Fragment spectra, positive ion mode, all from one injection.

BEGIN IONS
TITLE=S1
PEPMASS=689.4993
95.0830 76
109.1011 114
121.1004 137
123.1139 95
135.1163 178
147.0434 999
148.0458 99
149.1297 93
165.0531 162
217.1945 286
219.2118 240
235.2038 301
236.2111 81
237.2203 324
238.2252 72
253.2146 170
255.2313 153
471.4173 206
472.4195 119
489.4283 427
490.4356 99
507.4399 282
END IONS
C41H69O8+; most likely C41H68O8 as [M+H]+. No structure assigned. (p = 0.77). It comes off at 554 s.
Assigned peaks: 109.1011 C8H13+ | 121.1004 C9H13+ | 135.1163 C10H15+ | 147.0434 C9H7O2+ | 217.1945 C16H25+ | 235.2038 C16H27O+ | 237.2203 C16H29O+ | 253.2146 C16H29O2+ | 255.2313 C16H31O2+ | 471.4173 C32H55O2+ | 489.4283 C32H57O3+ | 507.4399 C32H59O4+

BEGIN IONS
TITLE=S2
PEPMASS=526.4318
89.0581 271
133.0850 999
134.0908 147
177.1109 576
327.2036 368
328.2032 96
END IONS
C27H60NO8+; most likely C27H56O8 as [M+NH4]+. No structure assigned. This scan alone may not settle the call. (p = 0.73). It comes off at 488 s.
Structure candidates for C27H56O8 [M+NH4]+, most likely first: CCCCCCCCCCCCCOCCOCCOCCOCCOCCOCCOCCO: 13% | CC(C)CCCCCCCCCCOCCOCCOCCOCCOCCOCCOCCO: 11% | not listed: 76%

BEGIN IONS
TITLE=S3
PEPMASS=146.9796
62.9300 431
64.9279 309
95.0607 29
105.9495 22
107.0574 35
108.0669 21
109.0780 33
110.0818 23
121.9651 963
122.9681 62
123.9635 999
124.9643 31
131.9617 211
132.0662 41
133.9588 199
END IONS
Reads as inorganic or metal-containing ion. (p = 0.80). It comes off at 789 s.

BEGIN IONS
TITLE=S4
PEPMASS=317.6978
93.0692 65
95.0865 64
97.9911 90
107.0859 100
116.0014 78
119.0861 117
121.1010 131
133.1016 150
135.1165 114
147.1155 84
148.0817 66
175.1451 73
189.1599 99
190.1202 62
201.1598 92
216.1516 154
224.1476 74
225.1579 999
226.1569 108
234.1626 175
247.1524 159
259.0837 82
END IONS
Low-mass fragments fit 107.0859 C8H11+, 93.0692 C7H9+. No formula scored well. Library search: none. It comes off at 435 s.

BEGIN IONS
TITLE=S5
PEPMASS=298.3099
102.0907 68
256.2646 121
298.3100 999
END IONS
The ion is C19H40NO+. This scan alone may not settle the call. It comes off at 557 s.

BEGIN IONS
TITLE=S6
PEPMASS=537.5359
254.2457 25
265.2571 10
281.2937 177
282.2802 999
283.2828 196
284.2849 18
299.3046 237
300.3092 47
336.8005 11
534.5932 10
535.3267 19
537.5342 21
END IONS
Tentatively N-[2-(hexadecanoylamino)ethyl]hexadecanamide, CCCCCCCCCCCCCCCC(=O)NCCNC(=O)CCCCCCCCCCCCCCC or a related isomer (C34H68N2O2, [M+H]+). (p = 0.68). It comes off at 718 s.
Assigned peaks: 281.2937 C18H37N2+ | 282.2802 C18H36NO+ | 299.3046 C18H39N2O+ | 537.5342 precursor
Structure candidates for C34H68N2O2 [M+H]+, most likely first: N-[2-(hexadecanoylamino)ethyl]hexadecanamide, CCCCCCCCCCCCCCCC(=O)NCCNC(=O)CCCCCCCCCCCCCCC: 68% | not listed: 32%

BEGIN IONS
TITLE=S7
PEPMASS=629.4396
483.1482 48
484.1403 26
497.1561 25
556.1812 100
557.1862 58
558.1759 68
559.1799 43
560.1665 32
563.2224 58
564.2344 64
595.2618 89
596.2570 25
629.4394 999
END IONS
Ion formula probably C36H62NaO7+. This scan alone may not settle the call. It comes off at 481 s.

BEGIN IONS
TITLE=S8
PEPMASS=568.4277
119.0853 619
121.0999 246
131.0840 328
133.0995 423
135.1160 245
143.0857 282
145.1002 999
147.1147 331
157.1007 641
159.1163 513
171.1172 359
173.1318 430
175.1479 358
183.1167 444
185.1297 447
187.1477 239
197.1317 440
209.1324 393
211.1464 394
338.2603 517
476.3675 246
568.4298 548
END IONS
Low-mass fragments fit 173.1318 C13H17+, 171.1172 C13H15+, 159.1163 C12H15+, 157.1007 C12H13+, 145.1002 C11H13+, 143.0857 C11H11+, 135.1160 C10H15+, 119.0853 C9H11+. No formula scored well. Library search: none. It comes off at 581 s.

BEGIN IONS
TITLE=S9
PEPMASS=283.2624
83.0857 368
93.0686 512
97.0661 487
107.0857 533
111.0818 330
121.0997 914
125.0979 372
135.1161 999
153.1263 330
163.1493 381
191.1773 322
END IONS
A weak lead: FA 18:1, C18H34O2, [M+H]+. It comes off at 540 s.

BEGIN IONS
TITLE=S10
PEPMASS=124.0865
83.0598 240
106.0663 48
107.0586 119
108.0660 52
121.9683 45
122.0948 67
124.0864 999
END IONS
The ion is C6H10N3+. This scan alone may not settle the call. It comes off at 789 s.

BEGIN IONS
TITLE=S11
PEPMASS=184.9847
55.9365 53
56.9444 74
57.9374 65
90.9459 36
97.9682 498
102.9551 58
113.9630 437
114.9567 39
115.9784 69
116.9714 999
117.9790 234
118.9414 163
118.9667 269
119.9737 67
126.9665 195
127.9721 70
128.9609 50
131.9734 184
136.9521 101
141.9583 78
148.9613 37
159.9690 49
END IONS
Reads as inorganic or metal-containing ion. (p = 0.80). It comes off at 796 s.

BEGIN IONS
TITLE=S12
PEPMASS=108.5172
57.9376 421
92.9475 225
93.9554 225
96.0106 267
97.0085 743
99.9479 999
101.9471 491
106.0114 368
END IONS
Reads as inorganic or metal-containing ion. This scan alone may not settle the call. (p = 0.77). It comes off at 794 s.

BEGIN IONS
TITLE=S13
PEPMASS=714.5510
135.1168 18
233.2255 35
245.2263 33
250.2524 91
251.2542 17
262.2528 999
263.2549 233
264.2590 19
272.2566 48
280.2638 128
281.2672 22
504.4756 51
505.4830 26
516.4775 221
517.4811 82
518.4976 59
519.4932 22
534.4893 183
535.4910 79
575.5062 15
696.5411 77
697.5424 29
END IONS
A weak lead: HexCer 34:2;O3, C40H75NO9, [M+H]+. (p = 0.53). It comes off at 596 s.
Assigned peaks: 250.2524 C17H32N+ | 262.2528 C18H32N+ | 272.2566 C16H34NO2+ | 280.2638 C18H34NO+ | 504.4756 C33H62NO2+ | 516.4775 C34H62NO2+ | 534.4893 C34H64NO3+ | 696.5411 C40H74NO8+ (H2O lost)

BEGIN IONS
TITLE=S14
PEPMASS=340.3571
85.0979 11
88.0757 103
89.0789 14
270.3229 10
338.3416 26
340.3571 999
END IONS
The ion is C22H46NO+. This scan alone may not settle the call. (p = 0.96). It comes off at 601 s.
Assigned peaks: 88.0757 C4H10NO+ | 340.3571 precursor
Structure candidates for C22H45NO [M+H]+, most likely first: Docosanamide, CCCCCCCCCCCCCCCCCCCCCC(N)=O: 12% | 4-octadecylmorpholine, CCCCCCCCCCCCCCCCCCN1CCOCC1: 3% | not listed: 85%

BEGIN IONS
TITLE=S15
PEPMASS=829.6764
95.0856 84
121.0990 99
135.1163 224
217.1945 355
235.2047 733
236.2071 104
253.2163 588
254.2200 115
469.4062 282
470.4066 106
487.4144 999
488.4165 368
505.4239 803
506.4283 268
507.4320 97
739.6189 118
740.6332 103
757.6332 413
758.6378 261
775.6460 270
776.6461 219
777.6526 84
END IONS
Precursor loses 3 H2O to 775.6460. Low-mass fragments fit 135.1163 C10H15+, 95.0856 C7H11+. No formula scored well. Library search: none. It comes off at 527 s.

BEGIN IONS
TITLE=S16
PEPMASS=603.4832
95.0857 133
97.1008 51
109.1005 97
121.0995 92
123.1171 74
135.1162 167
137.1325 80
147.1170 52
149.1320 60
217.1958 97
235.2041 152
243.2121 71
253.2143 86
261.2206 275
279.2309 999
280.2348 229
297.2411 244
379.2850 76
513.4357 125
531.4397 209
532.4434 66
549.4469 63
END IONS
C34H67O8+; most likely C34H66O8 as [M+H]+. No structure assigned. (p = 0.77). It comes off at 429 s.
Assigned peaks: 95.0857 C7H11+ | 97.1008 C7H13+ | 109.1005 C8H13+ | 123.1171 C9H15+ | 135.1162 C10H15+ | 137.1325 C10H17+ | 147.1170 C11H15+ | 149.1320 C11H17+ | 217.1958 C16H25+ | 235.2041 C16H27O+ | 253.2143 C16H29O2+ | 261.2206 C18H29O+ | 279.2309 C18H31O2+ | 297.2411 C18H33O3+ | 531.4397 C34H59O4+ (H8O4 lost) | 549.4469 C34H61O5+ (3 H2O lost)

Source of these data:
Source given for the study: food metagenome
Mass spectrometer: maXis
Food category: food_source_plant
Material: Olives_green
Extract: ethanol-water (19:1)
Method: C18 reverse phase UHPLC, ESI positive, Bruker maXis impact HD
Setting: solid material, frozen
Data set: GFOP - Food - Beverage - Data set 1
